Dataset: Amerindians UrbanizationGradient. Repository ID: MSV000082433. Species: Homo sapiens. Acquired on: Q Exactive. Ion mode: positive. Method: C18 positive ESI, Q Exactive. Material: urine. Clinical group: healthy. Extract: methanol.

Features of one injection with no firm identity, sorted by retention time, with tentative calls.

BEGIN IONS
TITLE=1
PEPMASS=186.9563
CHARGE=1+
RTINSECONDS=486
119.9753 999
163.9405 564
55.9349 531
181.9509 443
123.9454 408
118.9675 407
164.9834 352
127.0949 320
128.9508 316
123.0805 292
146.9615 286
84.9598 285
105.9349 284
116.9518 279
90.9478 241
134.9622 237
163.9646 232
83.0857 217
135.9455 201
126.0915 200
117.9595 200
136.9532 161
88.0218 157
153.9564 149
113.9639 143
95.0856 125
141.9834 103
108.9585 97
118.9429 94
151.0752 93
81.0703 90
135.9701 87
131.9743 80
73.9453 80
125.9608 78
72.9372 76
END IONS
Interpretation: Reads as inorganic or metal-containing ion. Estimated probability 0.80.

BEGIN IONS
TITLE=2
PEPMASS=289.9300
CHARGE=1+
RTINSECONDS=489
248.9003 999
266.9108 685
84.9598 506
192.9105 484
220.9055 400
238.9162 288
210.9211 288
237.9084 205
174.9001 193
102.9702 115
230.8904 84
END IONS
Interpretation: Reads as inorganic or metal-containing ion. Estimated probability 0.80.

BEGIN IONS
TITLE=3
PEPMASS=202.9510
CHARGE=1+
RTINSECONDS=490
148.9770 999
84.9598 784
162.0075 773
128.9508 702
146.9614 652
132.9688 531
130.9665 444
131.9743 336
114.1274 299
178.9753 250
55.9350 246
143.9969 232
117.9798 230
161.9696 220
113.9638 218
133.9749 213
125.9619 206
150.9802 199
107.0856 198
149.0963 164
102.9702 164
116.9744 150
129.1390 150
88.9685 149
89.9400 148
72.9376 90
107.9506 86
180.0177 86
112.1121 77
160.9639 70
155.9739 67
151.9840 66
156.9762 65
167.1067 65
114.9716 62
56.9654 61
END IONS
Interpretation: Reads as inorganic or metal-containing ion. Estimated probability 0.80.

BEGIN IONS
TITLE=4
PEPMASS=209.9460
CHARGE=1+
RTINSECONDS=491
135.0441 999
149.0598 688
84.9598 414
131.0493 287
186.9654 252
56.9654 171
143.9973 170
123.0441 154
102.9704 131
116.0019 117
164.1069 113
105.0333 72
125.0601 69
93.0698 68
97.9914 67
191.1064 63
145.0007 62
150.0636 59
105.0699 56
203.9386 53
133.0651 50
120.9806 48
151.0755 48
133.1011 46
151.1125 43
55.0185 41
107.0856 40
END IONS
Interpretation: Reads as inorganic or metal-containing ion. This scan alone may not settle the call. Estimated probability 0.76.

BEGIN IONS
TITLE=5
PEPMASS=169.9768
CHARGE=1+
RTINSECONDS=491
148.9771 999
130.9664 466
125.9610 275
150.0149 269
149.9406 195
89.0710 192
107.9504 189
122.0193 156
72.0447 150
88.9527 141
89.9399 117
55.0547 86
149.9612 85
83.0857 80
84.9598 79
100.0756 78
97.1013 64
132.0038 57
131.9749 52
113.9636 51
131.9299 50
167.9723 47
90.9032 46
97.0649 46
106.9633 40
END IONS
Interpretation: Reads as inorganic or metal-containing ion. Estimated probability 0.80.

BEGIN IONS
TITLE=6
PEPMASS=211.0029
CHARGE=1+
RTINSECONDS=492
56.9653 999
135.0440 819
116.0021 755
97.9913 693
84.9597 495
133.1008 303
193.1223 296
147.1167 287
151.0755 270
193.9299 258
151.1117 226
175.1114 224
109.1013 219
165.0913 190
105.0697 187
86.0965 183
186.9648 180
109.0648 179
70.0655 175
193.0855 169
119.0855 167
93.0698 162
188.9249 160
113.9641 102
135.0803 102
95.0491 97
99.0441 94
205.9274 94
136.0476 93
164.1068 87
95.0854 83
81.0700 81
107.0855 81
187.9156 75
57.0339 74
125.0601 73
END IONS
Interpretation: Small ions: 57.0339 C3H5O+.

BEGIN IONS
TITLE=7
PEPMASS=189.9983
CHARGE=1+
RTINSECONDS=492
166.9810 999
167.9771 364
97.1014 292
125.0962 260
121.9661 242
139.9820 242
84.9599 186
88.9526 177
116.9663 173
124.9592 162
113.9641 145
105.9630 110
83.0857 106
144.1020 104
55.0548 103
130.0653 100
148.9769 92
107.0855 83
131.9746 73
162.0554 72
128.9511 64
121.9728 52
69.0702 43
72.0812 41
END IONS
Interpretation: Reads as inorganic or metal-containing ion. Estimated probability 0.80.

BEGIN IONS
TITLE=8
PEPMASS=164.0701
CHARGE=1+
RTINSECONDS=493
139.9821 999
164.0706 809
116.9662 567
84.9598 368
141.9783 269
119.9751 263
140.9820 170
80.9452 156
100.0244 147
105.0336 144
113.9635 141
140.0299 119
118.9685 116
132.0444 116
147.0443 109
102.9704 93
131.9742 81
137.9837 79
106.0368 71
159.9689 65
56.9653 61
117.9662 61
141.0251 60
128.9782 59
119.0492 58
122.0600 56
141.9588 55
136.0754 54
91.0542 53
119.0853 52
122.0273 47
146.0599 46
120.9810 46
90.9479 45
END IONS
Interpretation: Ion formula C9H10NO2+; adduct and structure open. This scan alone may not settle the call. Much of the strong signal is not assigned to this ion.

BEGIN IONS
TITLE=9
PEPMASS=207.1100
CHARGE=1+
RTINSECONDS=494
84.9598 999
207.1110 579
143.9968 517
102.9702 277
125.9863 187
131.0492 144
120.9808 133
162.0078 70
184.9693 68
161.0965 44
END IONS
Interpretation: Best ion formula, uncertain: C9H16N2NaO2+. This ion alone may not settle the call. Much of the strong signal is not assigned to this ion.

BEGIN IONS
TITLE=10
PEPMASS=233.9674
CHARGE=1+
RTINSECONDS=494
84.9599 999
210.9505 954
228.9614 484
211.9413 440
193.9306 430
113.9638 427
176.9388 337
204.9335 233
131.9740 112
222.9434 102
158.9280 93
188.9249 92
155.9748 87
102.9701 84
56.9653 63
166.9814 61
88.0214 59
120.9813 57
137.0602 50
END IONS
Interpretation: Reads as inorganic or metal-containing ion. Estimated probability 0.80.

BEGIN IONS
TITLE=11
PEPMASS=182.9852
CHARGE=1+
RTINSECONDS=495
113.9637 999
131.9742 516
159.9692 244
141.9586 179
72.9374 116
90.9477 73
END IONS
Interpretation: Reads as inorganic or metal-containing ion. Estimated probability 0.80.

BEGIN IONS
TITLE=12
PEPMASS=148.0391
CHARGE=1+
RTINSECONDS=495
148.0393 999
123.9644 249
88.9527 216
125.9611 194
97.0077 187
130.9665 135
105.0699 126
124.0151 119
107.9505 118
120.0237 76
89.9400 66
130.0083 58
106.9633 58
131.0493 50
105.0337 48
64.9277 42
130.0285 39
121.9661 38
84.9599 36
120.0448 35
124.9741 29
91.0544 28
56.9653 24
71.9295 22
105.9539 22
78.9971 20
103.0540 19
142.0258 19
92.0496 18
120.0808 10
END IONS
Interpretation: Ion formula C8H6NO2+; adduct and structure open. This scan alone may not settle the call.

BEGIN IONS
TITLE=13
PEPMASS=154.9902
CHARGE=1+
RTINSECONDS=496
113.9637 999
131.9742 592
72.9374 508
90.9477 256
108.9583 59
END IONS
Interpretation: Reads as inorganic or metal-containing ion. Estimated probability 0.80.

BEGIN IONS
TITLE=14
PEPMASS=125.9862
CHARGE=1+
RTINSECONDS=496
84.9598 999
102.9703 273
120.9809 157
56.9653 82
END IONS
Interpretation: Reads as calcium adduct ion (CaC3H4NO2+). Estimated probability 0.65.

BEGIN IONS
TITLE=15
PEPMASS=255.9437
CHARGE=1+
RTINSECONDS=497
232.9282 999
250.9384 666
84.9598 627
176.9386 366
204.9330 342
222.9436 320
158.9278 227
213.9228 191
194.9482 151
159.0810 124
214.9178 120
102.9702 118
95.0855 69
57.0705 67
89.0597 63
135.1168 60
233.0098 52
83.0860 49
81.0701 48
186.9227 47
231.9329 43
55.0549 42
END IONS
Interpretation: Reads as inorganic or metal-containing ion. Estimated probability 0.80.

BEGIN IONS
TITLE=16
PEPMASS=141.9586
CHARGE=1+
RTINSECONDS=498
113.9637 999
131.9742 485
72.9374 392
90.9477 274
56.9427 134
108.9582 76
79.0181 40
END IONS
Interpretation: Reads as inorganic or metal-containing ion. Estimated probability 0.80.
